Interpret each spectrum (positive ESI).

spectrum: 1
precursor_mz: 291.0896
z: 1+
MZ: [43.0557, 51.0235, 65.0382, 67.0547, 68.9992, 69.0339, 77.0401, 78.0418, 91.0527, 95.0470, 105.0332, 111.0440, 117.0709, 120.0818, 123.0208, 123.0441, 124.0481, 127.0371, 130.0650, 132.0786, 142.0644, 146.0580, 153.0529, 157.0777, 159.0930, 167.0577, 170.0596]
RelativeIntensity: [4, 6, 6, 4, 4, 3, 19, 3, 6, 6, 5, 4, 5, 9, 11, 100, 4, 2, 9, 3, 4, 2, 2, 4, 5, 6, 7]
By mass alone: 130.0650 C9H8N+, 120.0818 C8H10N+, 117.0709 C9H9+, 65.0382 C5H5+, 51.0235 C4H3+. RT 3.1 min.

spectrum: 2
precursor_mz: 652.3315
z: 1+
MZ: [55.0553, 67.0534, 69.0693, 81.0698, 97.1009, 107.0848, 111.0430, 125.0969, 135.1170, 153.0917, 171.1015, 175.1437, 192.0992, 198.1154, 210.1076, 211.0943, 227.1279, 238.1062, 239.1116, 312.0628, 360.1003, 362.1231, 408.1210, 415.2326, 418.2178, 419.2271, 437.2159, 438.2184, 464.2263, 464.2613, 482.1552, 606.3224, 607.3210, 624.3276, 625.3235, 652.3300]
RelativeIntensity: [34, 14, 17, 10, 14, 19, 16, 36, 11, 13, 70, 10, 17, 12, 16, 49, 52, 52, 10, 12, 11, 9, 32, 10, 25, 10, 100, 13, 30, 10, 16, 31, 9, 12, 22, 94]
Losses from the precursor: CH2O2 to 606.3224. By mass alone: 135.1170 C10H15+, 125.0969 C8H13O+, 97.1009 C7H13+, 81.0698 C6H9+, 69.0693 C5H9+, 55.0553 C4H7+. RT 5.4 min.

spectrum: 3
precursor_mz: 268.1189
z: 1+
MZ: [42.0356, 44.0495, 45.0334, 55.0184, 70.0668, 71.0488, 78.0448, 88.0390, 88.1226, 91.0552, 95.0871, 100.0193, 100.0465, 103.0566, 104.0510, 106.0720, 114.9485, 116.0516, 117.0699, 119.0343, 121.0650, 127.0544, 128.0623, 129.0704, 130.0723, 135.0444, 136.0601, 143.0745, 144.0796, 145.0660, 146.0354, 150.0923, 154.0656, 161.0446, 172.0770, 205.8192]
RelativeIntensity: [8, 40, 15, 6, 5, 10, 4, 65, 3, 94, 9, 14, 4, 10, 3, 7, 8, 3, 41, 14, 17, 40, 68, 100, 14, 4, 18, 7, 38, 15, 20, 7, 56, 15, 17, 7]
Ion formula probably C13H18NO5+. (p = 0.61). RT 2.6 min.
Fragment ions: 172.0770 C11H10NO+ loss of C2H8O4 | 161.0446 C6H9O5+ | 154.0656 C11H8N+ | 150.0923 C9H12NO+ | 145.0660 C10H9O+ | 136.0601 C4H10NO4+ | 129.0704 C10H9+ | 128.0623 C10H8+• | 127.0544 C10H7+ | 121.0650 C8H9O+ | 119.0343 C4H7O4+ | 117.0699 C9H9+ | 91.0552 C7H7+ | 88.0390 C3H6NO2+ | 71.0488 C4H7O+ | 55.0184 C3H3O+ | 45.0334 C2H5O+ | 44.0495 C2H6N+

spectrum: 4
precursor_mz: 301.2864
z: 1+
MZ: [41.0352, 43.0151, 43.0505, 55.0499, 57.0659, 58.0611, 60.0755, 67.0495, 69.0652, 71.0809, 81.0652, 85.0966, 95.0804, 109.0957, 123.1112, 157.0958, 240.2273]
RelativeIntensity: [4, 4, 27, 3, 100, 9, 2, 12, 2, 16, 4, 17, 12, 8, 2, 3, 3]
C17H37N2O2+; most likely C17H36N2O2 as [M+H]+. No structure assigned. Much of the strong signal is not assigned to this ion. RT 5.0 min.

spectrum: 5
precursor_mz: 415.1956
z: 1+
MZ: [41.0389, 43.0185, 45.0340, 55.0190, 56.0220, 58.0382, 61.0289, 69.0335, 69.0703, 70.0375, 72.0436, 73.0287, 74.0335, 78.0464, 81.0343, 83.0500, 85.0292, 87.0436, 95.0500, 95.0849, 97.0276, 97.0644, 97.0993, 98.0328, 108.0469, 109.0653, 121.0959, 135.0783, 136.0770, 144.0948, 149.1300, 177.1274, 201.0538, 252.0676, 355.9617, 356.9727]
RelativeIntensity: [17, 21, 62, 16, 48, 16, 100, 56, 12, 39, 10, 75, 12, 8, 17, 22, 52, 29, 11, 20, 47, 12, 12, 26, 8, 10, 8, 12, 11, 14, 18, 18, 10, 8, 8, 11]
By mass alone: 136.0770 C8H10NO+, 109.0653 C7H9O+, 95.0849 C7H11+, 95.0500 C6H7O+, 87.0436 C4H7O2+, 85.0292 C4H5O2+, 83.0500 C5H7O+, 81.0343 C5H5O+, 73.0287 C3H5O2+, 72.0436 C3H6NO+, 69.0703 C5H9+, 61.0289 C2H5O2+, 55.0190 C3H3O+, 45.0340 C2H5O+, 43.0185 C2H3O+, 41.0389 C3H5+. RT 3.0 min.

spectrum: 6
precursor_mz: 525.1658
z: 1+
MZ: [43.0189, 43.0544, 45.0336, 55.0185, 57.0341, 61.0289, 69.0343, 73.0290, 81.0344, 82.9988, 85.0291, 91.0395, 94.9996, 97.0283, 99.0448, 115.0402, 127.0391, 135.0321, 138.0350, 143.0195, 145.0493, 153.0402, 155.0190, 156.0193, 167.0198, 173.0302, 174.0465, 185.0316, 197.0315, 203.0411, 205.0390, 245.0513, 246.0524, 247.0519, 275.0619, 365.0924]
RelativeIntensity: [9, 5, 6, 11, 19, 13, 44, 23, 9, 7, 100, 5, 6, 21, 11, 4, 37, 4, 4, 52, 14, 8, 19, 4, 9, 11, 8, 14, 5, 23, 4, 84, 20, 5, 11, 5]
By mass alone: 99.0448 C5H7O2+, 85.0291 C4H5O2+, 81.0344 C5H5O+, 73.0290 C3H5O2+, 69.0343 C4H5O+, 61.0289 C2H5O2+, 57.0341 C3H5O+, 55.0185 C3H3O+, 45.0336 C2H5O+, 43.0189 C2H3O+. Formula candidates: C21H33O13S+ (96% of fragment height); C24H29O13+ (96% of fragment height). RT 0.6 min.

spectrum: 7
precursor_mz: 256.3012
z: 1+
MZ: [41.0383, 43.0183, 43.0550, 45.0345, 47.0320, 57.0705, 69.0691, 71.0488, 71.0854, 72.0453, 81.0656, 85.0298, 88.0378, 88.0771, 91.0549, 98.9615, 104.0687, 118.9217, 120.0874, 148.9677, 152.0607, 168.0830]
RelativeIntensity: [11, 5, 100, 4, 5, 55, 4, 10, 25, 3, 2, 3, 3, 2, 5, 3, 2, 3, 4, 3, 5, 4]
Ion formula probably C17H38N+. (p = 0.85). RT 5.0 min.
Fragment ions: 71.0854 C5H11+ | 69.0691 C5H9+ | 57.0705 C4H9+ | 43.0550 C3H7+ | 41.0383 C3H5+

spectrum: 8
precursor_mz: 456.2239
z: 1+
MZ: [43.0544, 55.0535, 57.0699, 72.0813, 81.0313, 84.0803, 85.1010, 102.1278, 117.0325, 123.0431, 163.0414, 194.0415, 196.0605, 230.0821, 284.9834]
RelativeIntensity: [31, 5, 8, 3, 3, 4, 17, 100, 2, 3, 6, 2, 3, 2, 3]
By mass alone: 102.1278 C6H16N+, 85.1010 C6H13+, 57.0699 C4H9+, 55.0535 C4H7+, 43.0544 C3H7+. RT 2.5 min.

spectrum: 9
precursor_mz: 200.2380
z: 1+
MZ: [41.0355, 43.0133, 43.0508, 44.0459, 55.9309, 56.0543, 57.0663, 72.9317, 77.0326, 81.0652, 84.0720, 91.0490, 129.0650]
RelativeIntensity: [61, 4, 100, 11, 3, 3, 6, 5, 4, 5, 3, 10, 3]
Ion formula probably C13H30N+. This spectrum alone may not be enough to confirm it. Much of the strong signal is not assigned to this ion. RT 4.9 min.

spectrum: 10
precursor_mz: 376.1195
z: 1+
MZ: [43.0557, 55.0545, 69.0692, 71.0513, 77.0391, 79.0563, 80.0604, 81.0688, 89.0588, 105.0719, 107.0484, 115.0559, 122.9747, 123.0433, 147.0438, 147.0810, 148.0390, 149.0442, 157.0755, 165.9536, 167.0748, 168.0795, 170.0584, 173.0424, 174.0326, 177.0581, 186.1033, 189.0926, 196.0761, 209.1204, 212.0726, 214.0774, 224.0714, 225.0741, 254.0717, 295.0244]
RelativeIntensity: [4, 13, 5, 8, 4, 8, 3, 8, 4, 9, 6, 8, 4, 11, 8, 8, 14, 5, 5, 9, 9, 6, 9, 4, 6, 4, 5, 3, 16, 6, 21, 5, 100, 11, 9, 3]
Ion formula probably C22H18NO5+. (p = 0.59). RT 3.1 min.
Fragment ions: 224.0714 C14H10NO2+ | 196.0761 C13H10NO+ | 148.0390 C8H6NO2+ | 147.0810 C10H11O+ | 147.0438 C9H7O2+ | 107.0484 C7H7O+ | 77.0391 C6H5+ | 69.0692 C5H9+ | 55.0545 C4H7+

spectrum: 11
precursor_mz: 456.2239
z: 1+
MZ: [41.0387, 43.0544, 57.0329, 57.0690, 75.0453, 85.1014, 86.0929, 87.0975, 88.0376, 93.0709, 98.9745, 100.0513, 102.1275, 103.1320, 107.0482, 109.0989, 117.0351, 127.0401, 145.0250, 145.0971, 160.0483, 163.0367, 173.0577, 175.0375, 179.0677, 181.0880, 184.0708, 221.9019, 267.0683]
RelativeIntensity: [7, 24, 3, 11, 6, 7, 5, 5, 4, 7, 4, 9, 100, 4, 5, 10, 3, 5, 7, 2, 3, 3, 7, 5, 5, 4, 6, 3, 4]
By mass alone: 102.1275 C6H16N+, 93.0709 C7H9+, 85.1014 C6H13+, 57.0690 C4H9+, 43.0544 C3H7+, 41.0387 C3H5+. RT 2.5 min.

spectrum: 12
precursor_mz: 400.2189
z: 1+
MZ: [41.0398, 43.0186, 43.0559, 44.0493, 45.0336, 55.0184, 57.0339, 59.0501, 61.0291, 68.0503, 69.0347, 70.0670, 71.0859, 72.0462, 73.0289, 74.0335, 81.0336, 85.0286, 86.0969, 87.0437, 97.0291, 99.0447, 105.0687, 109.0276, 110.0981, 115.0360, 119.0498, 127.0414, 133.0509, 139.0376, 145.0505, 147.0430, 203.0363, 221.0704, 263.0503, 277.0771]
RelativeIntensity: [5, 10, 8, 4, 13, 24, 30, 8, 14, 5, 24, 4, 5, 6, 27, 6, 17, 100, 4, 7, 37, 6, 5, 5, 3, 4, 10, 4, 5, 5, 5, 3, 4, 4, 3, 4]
Ion formula probably C16H34NO10+. (p = 0.59). RT 2.7 min.
Fragment ions: 145.0505 C6H9O4+ | 119.0498 C8H7O+ | 99.0447 C5H7O2+ | 97.0291 C5H5O2+ | 87.0437 C4H7O2+ | 85.0286 C4H5O2+ | 81.0336 C5H5O+ | 73.0289 C3H5O2+ | 71.0859 C5H11+ | 61.0291 C2H5O2+ | 59.0501 C3H7O+ | 57.0339 C3H5O+ | 55.0184 C3H3O+ | 45.0336 C2H5O+ | 43.0186 C2H3O+
Candidates for C16H30O10 [M+NH4]+, with the chance of each: 0.06 CCCCCOC1OC(CO)C(OC2OCC(O)C(O)C2O)C(O)C1O | 0.04 CC(C)CC1OC(CO)C(OC2OC(CO)C(O)C(O)C2O)C(O)C1O | 0.03 CCC(C)COC1OC(COC2OC(CO)C(O)C2O)C(O)C(O)C1O | 0.03 CC(C)(C)C1OC(CO)C(OC2OC(CO)C(O)C(O)C2O)C(O)C1O | 0.84 other

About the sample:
Run type: pooled QC
Method: positive ESI, C18, iterative data-dependent MS/MS, collision energy 40 eV
Data set: Apple Fruit Methanolic Extraction of Metabolites - Data Dependent LC-MSMS
Repository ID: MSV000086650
